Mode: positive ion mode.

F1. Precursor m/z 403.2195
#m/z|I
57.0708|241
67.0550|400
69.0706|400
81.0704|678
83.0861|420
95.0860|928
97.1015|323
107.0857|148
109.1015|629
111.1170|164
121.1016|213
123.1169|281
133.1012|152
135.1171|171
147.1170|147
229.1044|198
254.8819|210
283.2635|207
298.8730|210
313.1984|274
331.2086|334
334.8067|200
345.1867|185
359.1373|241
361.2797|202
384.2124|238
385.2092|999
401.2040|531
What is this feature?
Neutral losses: H2O to 385.2092. Small ions: 123.1169 C9H15+, 109.1015 C8H13+, 97.1015 C7H13+, 95.0860 C7H11+, 83.0861 C6H11+, 81.0704 C6H9+, 69.0706 C5H9+, 67.0550 C5H7+. Retention time: 42.4 min.

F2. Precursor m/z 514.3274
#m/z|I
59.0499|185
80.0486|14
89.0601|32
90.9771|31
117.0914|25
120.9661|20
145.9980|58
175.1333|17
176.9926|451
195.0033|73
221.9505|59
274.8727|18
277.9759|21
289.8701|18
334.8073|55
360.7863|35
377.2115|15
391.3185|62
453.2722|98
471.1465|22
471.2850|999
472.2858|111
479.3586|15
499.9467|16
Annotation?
Fragment formulas: 471.2850 C23H45NaO6P+, 195.0033 C3H9NaO6P+, 176.9926 C3H7NaO5P+, 59.0499 C3H7O+. Likely the lipid LPE O-20:2 (C25H50NO6P, [M+Na]+). Estimated probability 0.70. Retention time: 42.4 min.

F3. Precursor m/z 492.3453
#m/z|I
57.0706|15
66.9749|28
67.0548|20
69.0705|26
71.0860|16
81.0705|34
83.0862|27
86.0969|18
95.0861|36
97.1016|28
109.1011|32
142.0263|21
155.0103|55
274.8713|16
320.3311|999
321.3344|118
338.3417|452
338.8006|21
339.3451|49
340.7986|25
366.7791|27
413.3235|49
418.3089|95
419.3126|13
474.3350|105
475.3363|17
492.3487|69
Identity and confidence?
Neutral losses: H2O to 474.3350. Likely the lipid LPE O-20:2 (C25H50NO6P, [M+H]+). Estimated probability 0.85. Retention time: 42.4 min.

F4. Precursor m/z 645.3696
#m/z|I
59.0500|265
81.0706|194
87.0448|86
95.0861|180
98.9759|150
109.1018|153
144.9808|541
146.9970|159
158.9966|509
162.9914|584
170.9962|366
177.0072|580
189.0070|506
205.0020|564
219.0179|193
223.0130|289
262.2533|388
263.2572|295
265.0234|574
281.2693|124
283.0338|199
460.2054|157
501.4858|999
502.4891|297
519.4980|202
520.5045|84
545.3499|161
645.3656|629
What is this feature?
Small ions: 109.1018 C8H13+, 95.0861 C7H11+, 87.0448 C4H7O2+, 81.0706 C6H9+. Retention time: 42.4 min.

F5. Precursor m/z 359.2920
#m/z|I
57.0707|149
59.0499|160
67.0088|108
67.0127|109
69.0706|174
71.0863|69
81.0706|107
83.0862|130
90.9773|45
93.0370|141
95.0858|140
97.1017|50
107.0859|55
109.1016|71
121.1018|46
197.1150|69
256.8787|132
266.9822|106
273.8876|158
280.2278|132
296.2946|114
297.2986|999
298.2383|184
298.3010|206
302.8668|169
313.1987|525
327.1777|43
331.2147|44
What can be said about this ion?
Ion formula C22H40NaO2+; adduct and structure open. Another ion of the same compound would help confirm this. Retention time: 42.4 min.

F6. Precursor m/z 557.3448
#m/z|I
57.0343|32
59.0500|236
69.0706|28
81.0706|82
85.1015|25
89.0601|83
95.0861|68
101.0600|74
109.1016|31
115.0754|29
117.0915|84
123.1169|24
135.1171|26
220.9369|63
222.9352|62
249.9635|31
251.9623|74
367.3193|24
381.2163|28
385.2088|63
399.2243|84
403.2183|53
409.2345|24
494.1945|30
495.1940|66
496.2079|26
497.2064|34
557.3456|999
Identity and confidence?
Small ions: 117.0915 C6H13O2+, 115.0754 C6H11O2+, 109.1016 C8H13+, 101.0600 C5H9O2+, 95.0861 C7H11+, 89.0601 C4H9O2+, 81.0706 C6H9+, 69.0706 C5H9+. Retention time: 42.3 min.

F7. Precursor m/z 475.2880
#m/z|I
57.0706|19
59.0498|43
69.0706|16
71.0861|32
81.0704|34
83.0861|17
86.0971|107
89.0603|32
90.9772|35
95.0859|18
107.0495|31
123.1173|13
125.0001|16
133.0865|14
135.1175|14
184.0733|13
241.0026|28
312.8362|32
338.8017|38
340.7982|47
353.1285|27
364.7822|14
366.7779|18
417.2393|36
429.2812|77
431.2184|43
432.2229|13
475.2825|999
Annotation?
Small ions: 107.0495 C7H7O+, 95.0859 C7H11+, 89.0603 C4H9O2+, 86.0971 C5H12N+, 81.0704 C6H9+, 71.0861 C5H11+, 59.0498 C3H7O+, 57.0706 C4H9+. Retention time: 42.4 min.

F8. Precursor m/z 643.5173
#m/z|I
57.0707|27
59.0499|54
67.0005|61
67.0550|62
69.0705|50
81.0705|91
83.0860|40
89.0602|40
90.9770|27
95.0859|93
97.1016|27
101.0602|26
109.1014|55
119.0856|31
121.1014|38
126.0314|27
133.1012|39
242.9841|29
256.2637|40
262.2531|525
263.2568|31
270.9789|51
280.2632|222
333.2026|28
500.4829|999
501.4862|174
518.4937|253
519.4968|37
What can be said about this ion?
Tentatively CCCCCCCCCC=CCCC=CC(O)C(COP(=O)(O)CCN)NC(=O)CCCCCCCCCCCCCCC or a related isomer (C36H71N2O5P, [M+H]+). Likely class: Sphingolipids. Estimated probability 0.52. Retention time: 42.3 min.
Candidates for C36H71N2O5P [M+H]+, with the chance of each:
CCCCCCCCCC=CCCC=CC(O)C(COP(=O)(O)CCN)NC(=O)CCCCCCCCCCCCCCC, p=0.38
not listed, p=0.62

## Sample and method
Species: Bathymodiolus azoricus
Instrument: Q Exactive
Preparation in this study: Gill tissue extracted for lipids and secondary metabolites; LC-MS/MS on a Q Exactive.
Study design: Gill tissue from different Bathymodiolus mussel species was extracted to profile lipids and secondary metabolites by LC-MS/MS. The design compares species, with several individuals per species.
Material: gill tissue
Title: Bathymodiolus comp
Repository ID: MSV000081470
